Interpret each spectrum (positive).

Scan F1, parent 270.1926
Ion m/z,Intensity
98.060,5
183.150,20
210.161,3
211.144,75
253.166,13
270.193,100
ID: Tentatively cyclo(L-Leu-Arg), CC(C)CC1NC(=O)C(CCCNC(=N)N)NC1=O or a related isomer (C12H23N5O2, [M+H]+). Likely class: Carboxylic acids and derivatives. Observed at 255 s.
Annotated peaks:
- 270.193: precursor
- 253.166: C12H21N4O2+ loss of NH3
- 211.144: C11H19N2O2+ loss of CH5N3
- 183.150: C10H19N2O+ loss of C2H5N3O
- 98.060: C5H8NO+
Candidates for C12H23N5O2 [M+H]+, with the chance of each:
- cyclo(L-Leu-Arg), CC(C)CC1NC(=O)C(CCCNC(=N)N)NC1=O, p=0.36
- CCC(C)C1NC(=O)C(CCCNC(=N)N)NC1=O (in silico), p=0.08
- something else, p=0.56

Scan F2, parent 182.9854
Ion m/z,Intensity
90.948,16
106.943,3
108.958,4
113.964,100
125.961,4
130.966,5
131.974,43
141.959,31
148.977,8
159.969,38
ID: Reads as iron adduct ion (FeC5H7N2O2+). Observed at 257 s.

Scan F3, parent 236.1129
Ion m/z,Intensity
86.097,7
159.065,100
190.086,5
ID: [M+NH4]+ of C9H14O6; probably triacetin, CC(=O)OCC(COC(C)=O)OC(C)=O or a near isomer. Observed at 260 s.
Annotated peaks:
- 159.065: C7H11O4+ loss of C2H7NO2
Candidates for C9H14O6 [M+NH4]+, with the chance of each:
- triacetin, CC(=O)OCC(COC(C)=O)OC(C)=O, p=0.45
- something else, p=0.55

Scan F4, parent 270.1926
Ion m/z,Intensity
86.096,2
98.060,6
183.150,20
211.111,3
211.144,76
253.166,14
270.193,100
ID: Tentatively cyclo(L-Leu-Arg), CC(C)CC1NC(=O)C(CCCNC(=N)N)NC1=O or a related isomer (C12H23N5O2, [M+H]+). Observed at 260 s.
Annotated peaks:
- 270.193: precursor
- 253.166: C12H21N4O2+ loss of NH3
- 211.144: C11H19N2O2+ loss of CH5N3
- 183.150: C10H19N2O+ loss of C2H5N3O
- 98.060: C5H8NO+
Candidates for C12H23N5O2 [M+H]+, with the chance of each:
- cyclo(L-Leu-Arg), CC(C)CC1NC(=O)C(CCCNC(=N)N)NC1=O, p=0.36
- CCC(C)C1NC(=O)C(CCCNC(=N)N)NC1=O (in silico), p=0.08
- something else, p=0.56

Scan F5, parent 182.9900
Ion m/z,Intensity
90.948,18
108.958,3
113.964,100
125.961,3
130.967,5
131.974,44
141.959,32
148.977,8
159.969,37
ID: Reads as inorganic or metal-containing ion. Observed at 262 s.

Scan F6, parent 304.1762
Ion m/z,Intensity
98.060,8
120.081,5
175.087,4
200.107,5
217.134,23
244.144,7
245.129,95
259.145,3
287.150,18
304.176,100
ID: [M+H]+ of C15H21N5O2; probably N=C(N)NCCCC1NC(=O)C(Cc2ccccc2)NC1=O or a near isomer. Observed at 262 s.
Annotated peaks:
- 304.176: precursor
- 287.150: C15H19N4O2+ loss of NH3
- 245.129: C14H17N2O2+ loss of CH5N3
- 244.144: C14H18N3O+ loss of CH4N2O
- 217.134: C13H17N2O+ loss of C2H5N3O
- 200.107: C13H14NO+
- 120.081: C8H10N+
- 98.060: C5H8NO+
Candidates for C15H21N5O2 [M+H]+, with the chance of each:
- N=C(N)NCCCC1NC(=O)C(Cc2ccccc2)NC1=O, p=0.74
- something else, p=0.26

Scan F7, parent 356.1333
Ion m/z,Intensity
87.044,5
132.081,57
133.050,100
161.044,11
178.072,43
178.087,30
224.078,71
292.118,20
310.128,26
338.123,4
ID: Ion C16H22NO8+, likely [M+H]+ of C16H21NO8; structure open. Observed at 263 s.
Annotated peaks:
- 338.123: C16H20NO7+ loss of H2O
- 310.128: C15H20NO6+ loss of CH2O2
- 292.118: C15H18NO5+ loss of CH2O2 + H2O
- 178.087: C10H12NO2+
- 161.044: C6H9O5+
- 133.050: C5H9O4+
- 132.081: C9H10N+
- 87.044: C4H7O2+
Candidates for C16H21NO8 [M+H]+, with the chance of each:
- O=C(OCC(O)C(O)C(O)C(O)C(=O)O)C1Cc2ccccc2CN1 (in silico), p=0.09
- O=C(O)C1Cc2ccccc2CN1C(=O)C(O)C(O)C(O)C(O)CO (in silico), p=0.09
- something else, p=0.82

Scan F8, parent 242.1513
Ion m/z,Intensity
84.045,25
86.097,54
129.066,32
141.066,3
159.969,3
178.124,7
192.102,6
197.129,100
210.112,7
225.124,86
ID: Tentatively CC(C)CC1NC(=O)C(CCC(N)=O)NC1=O or a related isomer (C11H19N3O3, [M+H]+). Observed at 264 s.
Annotated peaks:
- 225.124: C11H17N2O3+ loss of NH3
- 197.129: C10H17N2O2+ loss of CH3NO
- 129.066: C5H9N2O2+
- 86.097: C5H12N+
- 84.045: C4H6NO+
Candidates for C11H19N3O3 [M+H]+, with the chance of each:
- CC(C)CC1NC(=O)C(CCC(N)=O)NC1=O, p=0.63
- 3-(5-butan-2-yl-3,6-dioxopiperazin-2-yl)propanamide, CCC(C)C1NC(=O)C(CCC(N)=O)NC1=O (in silico), p=0.03
- something else, p=0.34

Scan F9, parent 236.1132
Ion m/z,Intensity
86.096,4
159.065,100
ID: [M+NH4]+ of C9H14O6, probably triacetin, CC(=O)OCC(COC(C)=O)OC(C)=O. Observed at 265 s.
Annotated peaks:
- 159.065: C7H11O4+ loss of C2H7NO2
Candidates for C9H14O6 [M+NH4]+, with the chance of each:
- triacetin, CC(=O)OCC(COC(C)=O)OC(C)=O, p=0.79
- something else, p=0.21

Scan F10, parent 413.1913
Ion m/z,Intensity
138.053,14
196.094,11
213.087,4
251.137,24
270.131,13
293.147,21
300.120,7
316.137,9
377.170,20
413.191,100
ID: Ion C17H30N2NaO8+, likely [M+Na]+ of C17H30N2O8; structure open. Another ion of the same compound would help confirm this. Observed at 268 s.
Annotated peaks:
- 413.191: precursor
- 293.147: C13H22N2NaO4+
- 270.131: C11H21NNaO5+
- 251.137: C11H20N2NaO3+
- 213.087: C9H13N2O4+
- 196.094: C8H15NNaO3+
- 138.053: C5H9NNaO2+

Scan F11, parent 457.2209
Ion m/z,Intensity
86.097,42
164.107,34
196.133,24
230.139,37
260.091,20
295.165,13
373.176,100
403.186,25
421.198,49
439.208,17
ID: Ion C21H33N2O9+, likely [M+H]+ of C21H32N2O9; structure open. Observed at 269 s.
Annotated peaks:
- 439.208: C21H31N2O8+ loss of H2O
- 421.198: C21H29N2O7+ loss of 2 H2O
- 403.186: C21H27N2O6+ loss of 3 H2O
- 373.176: C20H25N2O5+ loss of CH8O4
- 295.165: C15H23N2O4+
- 230.139: C11H20NO4+
- 196.133: C11H18NO2+
- 164.107: C10H14NO+
- 86.097: C5H12N+
Candidates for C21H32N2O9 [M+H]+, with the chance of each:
- CCC(C)C(NC1(CO)OCC(O)C(O)C1O)C(=O)NC(Cc1ccc(O)cc1)C(=O)O, p=0.09
- CC(C)CC(NCC(=O)C(O)C(O)C(O)CO)C(=O)NC(Cc1ccc(O)cc1)C(=O)O (in silico), p=0.06
- CCC(C)C(NCC(=O)C(O)C(O)C(O)CO)C(=O)NC(Cc1ccc(O)cc1)C(=O)O (in silico), p=0.04
- CCC(C)C(NCC1(O)OCC(O)C(O)C1O)C(=O)NC(Cc1ccc(O)cc1)C(=O)O (in silico), p=0.04
- something else, p=0.77

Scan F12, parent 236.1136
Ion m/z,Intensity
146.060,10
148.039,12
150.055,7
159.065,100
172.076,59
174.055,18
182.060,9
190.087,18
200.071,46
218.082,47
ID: Composition C9H18NO6+; not identified further. This scan alone may not settle the call. Observed at 271 s.

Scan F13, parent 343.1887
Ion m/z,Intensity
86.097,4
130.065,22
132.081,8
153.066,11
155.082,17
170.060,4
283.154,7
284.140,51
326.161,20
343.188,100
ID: Tentatively NC(N)=NCCCC1NC(=O)C(Cc2c[nH]c3ccccc23)NC1=O or a related isomer (C17H22N6O2, [M+H]+). Observed at 272 s.
Annotated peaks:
- 343.188: precursor
- 326.161: C17H20N5O2+ loss of NH3
- 284.140: C16H18N3O2+ loss of CH5N3
- 283.154: C16H19N4O+ loss of CH4N2O
- 170.060: C11H8NO+
- 155.082: C7H11N2O2+
- 153.066: C7H9N2O2+
- 132.081: C9H10N+
- 130.065: C9H8N+
- 86.097: C5H12N+
Candidates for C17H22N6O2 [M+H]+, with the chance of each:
- NC(N)=NCCCC1NC(=O)C(Cc2c[nH]c3ccccc23)NC1=O, p=0.56
- something else, p=0.44

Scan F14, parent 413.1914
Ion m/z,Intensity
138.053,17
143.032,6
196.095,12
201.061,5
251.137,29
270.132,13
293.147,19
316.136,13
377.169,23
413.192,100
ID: Ion formula probably C17H30N2NaO8+. Observed at 273 s.
Annotated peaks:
- 413.192: precursor
- 316.136: C12H23NNaO7+ loss of C5H7NO
- 293.147: C13H22N2NaO4+
- 270.132: C11H21NNaO5+
- 251.137: C11H20N2NaO3+
- 201.061: C5H13O8+
- 196.095: C8H15NNaO3+
- 143.032: C4H8NaO4+
- 138.053: C5H9NNaO2+

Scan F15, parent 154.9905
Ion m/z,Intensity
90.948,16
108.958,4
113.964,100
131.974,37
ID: Reads as inorganic or metal-containing ion. Observed at 278 s.

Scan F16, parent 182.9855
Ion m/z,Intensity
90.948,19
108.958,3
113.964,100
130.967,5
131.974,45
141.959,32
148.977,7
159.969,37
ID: Reads as inorganic or metal-containing ion. Observed at 278 s.

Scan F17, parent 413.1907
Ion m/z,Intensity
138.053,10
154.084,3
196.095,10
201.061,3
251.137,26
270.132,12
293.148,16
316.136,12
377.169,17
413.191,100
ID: Ion formula probably C17H30N2NaO8+. Observed at 278 s.
Annotated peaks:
- 413.191: precursor
- 316.136: C12H23NNaO7+ loss of C5H7NO
- 251.137: C11H20N2NaO3+
- 201.061: C5H13O8+
- 196.095: C8H15NNaO3+
- 154.084: C6H13NNaO2+
- 138.053: C5H9NNaO2+

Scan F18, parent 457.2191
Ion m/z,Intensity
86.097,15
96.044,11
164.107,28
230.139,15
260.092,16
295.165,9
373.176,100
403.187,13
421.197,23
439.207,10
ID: Ion C21H33N2O9+, likely [M+H]+ of C21H32N2O9; structure open. Observed at 280 s.
Annotated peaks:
- 439.207: C21H31N2O8+ loss of H2O
- 421.197: C21H29N2O7+ loss of 2 H2O
- 403.187: C21H27N2O6+ loss of 3 H2O
- 373.176: C20H25N2O5+ loss of CH8O4
- 295.165: C15H23N2O4+
- 230.139: C11H20NO4+
- 164.107: C10H14NO+
- 96.044: C5H6NO+
- 86.097: C5H12N+

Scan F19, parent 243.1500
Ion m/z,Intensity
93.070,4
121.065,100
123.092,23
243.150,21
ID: Ion C15H19N2O+, likely [M+H]+ of C15H18N2O; structure open. Observed at 280 s.
Annotated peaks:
- 243.150: precursor
- 123.092: C7H11N2+
- 121.065: C8H9O+

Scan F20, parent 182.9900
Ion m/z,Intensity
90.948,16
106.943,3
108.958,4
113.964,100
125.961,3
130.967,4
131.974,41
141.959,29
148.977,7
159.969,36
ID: Reads as inorganic or metal-containing ion. Observed at 283 s.

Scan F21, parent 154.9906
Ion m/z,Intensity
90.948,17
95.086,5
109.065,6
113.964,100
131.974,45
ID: Reads as iron adduct ion (FeC4H7N2O+). Observed at 284 s.

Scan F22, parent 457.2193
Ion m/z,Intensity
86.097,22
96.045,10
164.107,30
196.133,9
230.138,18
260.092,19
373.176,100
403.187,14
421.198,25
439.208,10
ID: Ion C21H33N2O9+, likely [M+H]+ of C21H32N2O9; structure open. Observed at 285 s.
Annotated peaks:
- 439.208: C21H31N2O8+ loss of H2O
- 421.198: C21H29N2O7+ loss of 2 H2O
- 403.187: C21H27N2O6+ loss of 3 H2O
- 373.176: C20H25N2O5+ loss of CH8O4
- 230.138: C11H20NO4+
- 196.133: C11H18NO2+
- 164.107: C10H14NO+
- 96.045: C5H6NO+
- 86.097: C5H12N+
Candidates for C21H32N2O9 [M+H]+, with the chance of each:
- CCC(C)C(NC1(CO)OCC(O)C(O)C1O)C(=O)NC(Cc1ccc(O)cc1)C(=O)O, p=0.09
- CC(C)CC(NCC(=O)C(O)C(O)C(O)CO)C(=O)NC(Cc1ccc(O)cc1)C(=O)O (in silico), p=0.06
- CCC(C)C(NCC(=O)C(O)C(O)C(O)CO)C(=O)NC(Cc1ccc(O)cc1)C(=O)O (in silico), p=0.04
- CCC(C)C(NCC1(O)OCC(O)C(O)C1O)C(=O)NC(Cc1ccc(O)cc1)C(=O)O (in silico), p=0.04
- something else, p=0.77

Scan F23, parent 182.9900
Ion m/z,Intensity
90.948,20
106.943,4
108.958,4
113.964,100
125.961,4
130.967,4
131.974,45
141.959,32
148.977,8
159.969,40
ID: Reads as inorganic or metal-containing ion. Observed at 288 s.

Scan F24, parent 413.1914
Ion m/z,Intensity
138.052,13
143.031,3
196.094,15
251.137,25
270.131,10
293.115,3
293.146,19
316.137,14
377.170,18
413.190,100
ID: Ion formula probably C17H30N2NaO8+. Observed at 289 s.
Annotated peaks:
- 413.190: precursor
- 316.137: C12H23NNaO7+ loss of C5H7NO
- 293.146: C13H22N2NaO4+
- 293.115: C14H17N2O5+
- 270.131: C11H21NNaO5+
- 251.137: C11H20N2NaO3+
- 196.094: C8H15NNaO3+
- 143.031: C4H8NaO4+
- 138.052: C5H9NNaO2+

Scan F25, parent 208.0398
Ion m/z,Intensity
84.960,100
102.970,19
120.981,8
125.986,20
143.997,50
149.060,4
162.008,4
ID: Reads as calcium adduct ion (CaC7H10N3O2+). Observed at 294 s.

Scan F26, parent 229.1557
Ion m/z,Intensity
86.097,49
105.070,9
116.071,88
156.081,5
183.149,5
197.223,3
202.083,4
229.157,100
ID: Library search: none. Candidate ion formulas, none certain: C11H21N2O3+ (score 0.62, explains 75%). Top candidate: [M+H]+ of C11H20N2O3. Assuming C11H21N2O3+: fragments: 183.149 C10H19N2O+, 116.071 C5H10NO2+, 105.070 C8H9+, 86.097 C5H12N+. Observed at 295 s.

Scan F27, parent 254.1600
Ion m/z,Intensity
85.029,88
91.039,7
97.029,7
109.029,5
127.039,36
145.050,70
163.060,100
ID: Ion C10H24NO6+, likely [M+NH4]+ of C10H20O6; structure open. Much of the strong signal is not assigned to this ion. Observed at 296 s.

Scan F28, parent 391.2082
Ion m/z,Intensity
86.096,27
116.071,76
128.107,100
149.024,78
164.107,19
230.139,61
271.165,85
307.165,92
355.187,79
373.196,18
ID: Ion C17H31N2O8+, likely [M+H]+ of C17H30N2O8; structure open. This scan alone may not settle the call. Observed at 301 s.
Annotated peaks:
- 373.196: C17H29N2O7+ loss of H2O
- 355.187: C17H27N2O6+ loss of 2 H2O
- 307.165: C16H23N2O4+ loss of CH8O4
- 271.165: C13H23N2O4+
- 230.139: C11H20NO4+
- 164.107: C10H14NO+
- 149.024: C8H5O3+
- 128.107: C7H14NO+
- 116.071: C5H10NO2+
- 86.096: C5H12N+
Candidates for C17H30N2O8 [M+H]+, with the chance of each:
- CC(C)CC(NCC(=O)C(O)C(O)C(O)CO)C(=O)N1CCCC1C(=O)O (in silico), p=0.12
- something else, p=0.88

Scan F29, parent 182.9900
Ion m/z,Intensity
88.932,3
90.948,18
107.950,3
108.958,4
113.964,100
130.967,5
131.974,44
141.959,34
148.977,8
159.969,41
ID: Reads as inorganic or metal-containing ion. Observed at 304 s.

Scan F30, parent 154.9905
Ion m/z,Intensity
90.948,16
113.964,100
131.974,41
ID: Reads as iron adduct ion (FeC4H7N2O+). Observed at 304 s.

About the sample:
Acquired on: Q-Exactive
Preparation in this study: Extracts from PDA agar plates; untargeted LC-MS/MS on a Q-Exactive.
Run details: run type: medium control; medium: PDA agar
Dataset: Fusarium - Serratia Interaction
